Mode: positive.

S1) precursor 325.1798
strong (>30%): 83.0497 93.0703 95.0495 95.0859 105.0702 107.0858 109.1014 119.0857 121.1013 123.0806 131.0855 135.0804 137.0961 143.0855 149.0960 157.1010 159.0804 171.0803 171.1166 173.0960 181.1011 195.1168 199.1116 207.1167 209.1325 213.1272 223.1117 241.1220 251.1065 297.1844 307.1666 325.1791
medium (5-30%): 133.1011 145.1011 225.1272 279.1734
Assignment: Composition C21H25O3+; not identified further. A better scan would help confirm this. Eluted at 584 s.
Annotated peaks: m/z 325.1791 C21H25O3+ precursor; m/z 297.1844 C20H25O2+; m/z 251.1065 C17H15O2+; m/z 241.1220 C16H17O2+; m/z 225.1272 C16H17O+; m/z 223.1117 C16H15O+; m/z 213.1272 C15H17O+; m/z 209.1325 C16H17+; m/z 207.1167 C16H15+; m/z 199.1116 C14H15O+; m/z 195.1168 C15H15+; m/z 181.1011 C14H13+; m/z 173.0960 C12H13O+; m/z 171.1166 C13H15+; m/z 171.0803 C12H11O+; m/z 159.0804 C11H11O+; m/z 157.1010 C12H13+; m/z 143.0855 C11H11+; m/z 137.0961 C9H13O+; m/z 131.0855 C10H11+; m/z 119.0857 C9H11+; m/z 109.1014 C8H13+; m/z 107.0858 C8H11+; m/z 105.0702 C8H9+; m/z 95.0859 C7H11+; m/z 95.0495 C6H7O+; m/z 93.0703 C7H9+; m/z 83.0497 C5H7O+

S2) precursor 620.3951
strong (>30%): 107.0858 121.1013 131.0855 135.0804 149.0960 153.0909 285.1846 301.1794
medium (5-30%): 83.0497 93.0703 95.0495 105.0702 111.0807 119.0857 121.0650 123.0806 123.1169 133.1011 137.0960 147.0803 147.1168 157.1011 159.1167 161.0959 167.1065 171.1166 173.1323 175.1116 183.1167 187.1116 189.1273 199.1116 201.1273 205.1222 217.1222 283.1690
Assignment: Tentative composition C38H54NO6+. Eluted at 586 s.
Annotated peaks: m/z 301.1794 C19H25O3+; m/z 285.1846 C19H25O2+; m/z 283.1690 C19H23O2+; m/z 217.1222 C14H17O2+; m/z 205.1222 C13H17O2+; m/z 201.1273 C14H17O+; m/z 199.1116 C14H15O+; m/z 189.1273 C13H17O+; m/z 187.1116 C13H15O+; m/z 183.1167 C14H15+; m/z 175.1116 C12H15O+; m/z 173.1323 C13H17+; m/z 171.1166 C13H15+; m/z 167.1065 C10H15O2+; m/z 161.0959 C11H13O+; m/z 159.1167 C12H15+; m/z 157.1011 C12H13+; m/z 153.0909 C9H13O2+; m/z 147.1168 C11H15+; m/z 147.0803 C10H11O+; m/z 137.0960 C9H13O+; m/z 131.0855 C10H11+; m/z 123.1169 C9H15+; m/z 121.0650 C8H9O+; m/z 119.0857 C9H11+; m/z 111.0807 C7H11O+; m/z 107.0858 C8H11+; m/z 105.0702 C8H9+; m/z 95.0495 C6H7O+; m/z 93.0703 C7H9+; m/z 83.0497 C5H7O+

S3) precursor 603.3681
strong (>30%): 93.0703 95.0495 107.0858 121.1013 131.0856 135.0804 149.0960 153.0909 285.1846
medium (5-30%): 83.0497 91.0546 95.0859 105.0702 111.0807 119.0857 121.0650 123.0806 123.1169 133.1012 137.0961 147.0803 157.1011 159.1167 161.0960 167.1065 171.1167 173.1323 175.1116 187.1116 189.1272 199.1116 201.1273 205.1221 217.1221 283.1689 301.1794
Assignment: Tentative composition C38H51O6+. This ion alone may not settle the call. Eluted at 586 s.
Annotated peaks: m/z 301.1794 C19H25O3+; m/z 285.1846 C19H25O2+; m/z 283.1689 C19H23O2+; m/z 217.1221 C14H17O2+; m/z 205.1221 C13H17O2+; m/z 201.1273 C14H17O+; m/z 199.1116 C14H15O+; m/z 189.1272 C13H17O+; m/z 187.1116 C13H15O+; m/z 175.1116 C12H15O+; m/z 173.1323 C13H17+; m/z 171.1167 C13H15+; m/z 167.1065 C10H15O2+; m/z 161.0960 C11H13O+; m/z 159.1167 C12H15+; m/z 157.1011 C12H13+; m/z 153.0909 C9H13O2+; m/z 147.0803 C10H11O+; m/z 137.0961 C9H13O+; m/z 131.0856 C10H11+; m/z 123.1169 C9H15+; m/z 121.0650 C8H9O+; m/z 119.0857 C9H11+; m/z 111.0807 C7H11O+; m/z 107.0858 C8H11+; m/z 105.0702 C8H9+; m/z 95.0859 C7H11+; m/z 95.0495 C6H7O+; m/z 93.0703 C7H9+; m/z 91.0546 C7H7+; m/z 83.0497 C5H7O+

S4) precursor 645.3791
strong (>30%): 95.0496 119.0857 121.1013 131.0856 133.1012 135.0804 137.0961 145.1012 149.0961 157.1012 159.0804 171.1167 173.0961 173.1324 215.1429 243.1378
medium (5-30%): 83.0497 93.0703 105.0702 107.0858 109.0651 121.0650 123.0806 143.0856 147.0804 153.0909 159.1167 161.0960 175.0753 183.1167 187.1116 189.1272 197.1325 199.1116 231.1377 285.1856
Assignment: Tentative composition C40H53O7+. Eluted at 587 s.
Annotated peaks: m/z 285.1856 C19H25O2+; m/z 243.1378 C16H19O2+; m/z 231.1377 C15H19O2+; m/z 215.1429 C15H19O+; m/z 199.1116 C14H15O+; m/z 197.1325 C15H17+; m/z 189.1272 C13H17O+; m/z 187.1116 C13H15O+; m/z 183.1167 C14H15+; m/z 175.0753 C11H11O2+; m/z 173.1324 C13H17+; m/z 173.0961 C12H13O+; m/z 171.1167 C13H15+; m/z 161.0960 C11H13O+; m/z 159.1167 C12H15+; m/z 159.0804 C11H11O+; m/z 157.1012 C12H13+; m/z 153.0909 C9H13O2+; m/z 147.0804 C10H11O+; m/z 143.0856 C11H11+; m/z 137.0961 C9H13O+; m/z 131.0856 C10H11+; m/z 121.0650 C8H9O+; m/z 119.0857 C9H11+; m/z 109.0651 C7H9O+; m/z 107.0858 C8H11+; m/z 105.0702 C8H9+; m/z 95.0496 C6H7O+; m/z 93.0703 C7H9+; m/z 83.0497 C5H7O+

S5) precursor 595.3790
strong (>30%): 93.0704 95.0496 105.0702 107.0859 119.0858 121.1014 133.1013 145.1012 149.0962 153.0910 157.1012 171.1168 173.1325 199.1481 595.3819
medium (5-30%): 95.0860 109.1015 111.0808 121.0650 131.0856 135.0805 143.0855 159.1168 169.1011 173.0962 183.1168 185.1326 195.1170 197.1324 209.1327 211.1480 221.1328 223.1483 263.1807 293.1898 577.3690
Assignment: Tentative composition C40H51O4+. Eluted at 593 s.
Annotated peaks: m/z 595.3819 C40H51O4+ precursor; m/z 577.3690 C40H49O3+; m/z 293.1898 C21H25O+; m/z 263.1807 C20H23+; m/z 223.1483 C17H19+; m/z 221.1328 C17H17+; m/z 211.1480 C16H19+; m/z 209.1327 C16H17+; m/z 199.1481 C15H19+; m/z 197.1324 C15H17+; m/z 195.1170 C15H15+; m/z 185.1326 C14H17+; m/z 183.1168 C14H15+; m/z 173.1325 C13H17+; m/z 173.0962 C12H13O+; m/z 171.1168 C13H15+; m/z 169.1011 C13H13+; m/z 159.1168 C12H15+; m/z 157.1012 C12H13+; m/z 153.0910 C9H13O2+; m/z 143.0855 C11H11+; m/z 131.0856 C10H11+; m/z 121.0650 C8H9O+; m/z 119.0858 C9H11+; m/z 111.0808 C7H11O+; m/z 109.1015 C8H13+; m/z 107.0859 C8H11+; m/z 105.0702 C8H9+; m/z 95.0860 C7H11+; m/z 95.0496 C6H7O+; m/z 93.0704 C7H9+

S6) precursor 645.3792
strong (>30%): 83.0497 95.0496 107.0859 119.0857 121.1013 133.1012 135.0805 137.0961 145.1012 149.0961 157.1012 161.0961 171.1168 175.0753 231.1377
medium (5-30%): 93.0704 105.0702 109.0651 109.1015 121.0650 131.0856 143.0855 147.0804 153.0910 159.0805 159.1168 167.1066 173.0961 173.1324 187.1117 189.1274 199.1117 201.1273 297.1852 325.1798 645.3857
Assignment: Tentative composition C40H53O7+. Eluted at 593 s.
Annotated peaks: m/z 645.3857 C40H53O7+ precursor; m/z 325.1798 C21H25O3+; m/z 297.1852 C20H25O2+; m/z 231.1377 C15H19O2+; m/z 201.1273 C14H17O+; m/z 199.1117 C14H15O+; m/z 189.1274 C13H17O+; m/z 187.1117 C13H15O+; m/z 175.0753 C11H11O2+; m/z 173.1324 C13H17+; m/z 173.0961 C12H13O+; m/z 171.1168 C13H15+; m/z 167.1066 C10H15O2+; m/z 161.0961 C11H13O+; m/z 159.1168 C12H15+; m/z 159.0805 C11H11O+; m/z 157.1012 C12H13+; m/z 153.0910 C9H13O2+; m/z 147.0804 C10H11O+; m/z 143.0855 C11H11+; m/z 137.0961 C9H13O+; m/z 131.0856 C10H11+; m/z 121.0650 C8H9O+; m/z 119.0857 C9H11+; m/z 109.1015 C8H13+; m/z 109.0651 C7H9O+; m/z 107.0859 C8H11+; m/z 105.0702 C8H9+; m/z 95.0496 C6H7O+; m/z 93.0704 C7H9+; m/z 83.0497 C5H7O+

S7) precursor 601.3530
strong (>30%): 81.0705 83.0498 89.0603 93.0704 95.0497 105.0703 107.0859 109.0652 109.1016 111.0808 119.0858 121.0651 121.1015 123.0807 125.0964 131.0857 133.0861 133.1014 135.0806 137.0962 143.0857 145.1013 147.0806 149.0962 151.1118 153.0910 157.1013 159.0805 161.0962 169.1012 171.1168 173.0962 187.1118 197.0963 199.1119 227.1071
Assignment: Tentative composition C38H49O6+. This spectrum alone may not be enough to confirm it. Eluted at 594 s.
Annotated peaks: m/z 227.1071 C15H15O2+; m/z 199.1119 C14H15O+; m/z 197.0963 C14H13O+; m/z 187.1118 C13H15O+; m/z 173.0962 C12H13O+; m/z 171.1168 C13H15+; m/z 169.1012 C13H13+; m/z 161.0962 C11H13O+; m/z 159.0805 C11H11O+; m/z 157.1013 C12H13+; m/z 153.0910 C9H13O2+; m/z 151.1118 C10H15O+; m/z 147.0806 C10H11O+; m/z 143.0857 C11H11+; m/z 137.0962 C9H13O+; m/z 131.0857 C10H11+; m/z 125.0964 C8H13O+; m/z 121.0651 C8H9O+; m/z 119.0858 C9H11+; m/z 111.0808 C7H11O+; m/z 109.1016 C8H13+; m/z 109.0652 C7H9O+; m/z 107.0859 C8H11+; m/z 105.0703 C8H9+; m/z 95.0497 C6H7O+; m/z 93.0704 C7H9+; m/z 83.0498 C5H7O+; m/z 81.0705 C6H9+
Ranked candidates for C19H24O3 [2M+H]+: Testolactone, CC12CCC3C(CCC4=CC(=O)C=CC43C)C1CCC(=O)O2 26%; 14-Hydroxyandrosta-1,4-diene-3,17-dione, CC12C=CC(=O)C=C1CCC1C2CCC2(C)C(=O)CCC12O 11%; CC12C=CC(=O)C=C1CCC1C2C(O)CC2(C)C(=O)CCC12 10%; CC12C=CC(=O)C=C1CCC1C2CC(O)C2(C)C(=O)CCC12 6%; 9alpha-hydroxyandrosta-1,4-diene-3,17-dione, CC12CCC3(O)C(CCC4=CC(=O)C=CC43C)C1CCC2=O 5%; none of these 42%

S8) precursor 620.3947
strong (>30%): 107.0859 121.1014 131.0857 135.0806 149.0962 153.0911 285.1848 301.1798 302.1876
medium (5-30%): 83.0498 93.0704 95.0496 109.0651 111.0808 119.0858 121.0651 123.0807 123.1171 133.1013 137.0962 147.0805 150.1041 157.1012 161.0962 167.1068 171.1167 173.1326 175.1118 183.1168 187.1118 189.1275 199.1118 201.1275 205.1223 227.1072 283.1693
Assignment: Tentative composition C38H54NO6+. Eluted at 597 s.
Annotated peaks: m/z 302.1876 C19H26O3+•; m/z 301.1798 C19H25O3+; m/z 285.1848 C19H25O2+; m/z 283.1693 C19H23O2+; m/z 227.1072 C15H15O2+; m/z 205.1223 C13H17O2+; m/z 201.1275 C14H17O+; m/z 199.1118 C14H15O+; m/z 189.1275 C13H17O+; m/z 187.1118 C13H15O+; m/z 183.1168 C14H15+; m/z 175.1118 C12H15O+; m/z 173.1326 C13H17+; m/z 171.1167 C13H15+; m/z 167.1068 C10H15O2+; m/z 161.0962 C11H13O+; m/z 157.1012 C12H13+; m/z 153.0911 C9H13O2+; m/z 150.1041 C10H14O+•; m/z 147.0805 C10H11O+; m/z 137.0962 C9H13O+; m/z 131.0857 C10H11+; m/z 123.1171 C9H15+; m/z 121.0651 C8H9O+; m/z 119.0858 C9H11+; m/z 111.0808 C7H11O+; m/z 109.0651 C7H9O+; m/z 107.0859 C8H11+; m/z 95.0496 C6H7O+; m/z 93.0704 C7H9+; m/z 83.0498 C5H7O+

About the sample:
Organism listed for the study: Bacillariophyta
Instrument: Q Exactive
Preparation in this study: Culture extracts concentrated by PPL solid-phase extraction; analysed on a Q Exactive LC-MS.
Sample metadata: extract: PPL solid-phase extraction
Project: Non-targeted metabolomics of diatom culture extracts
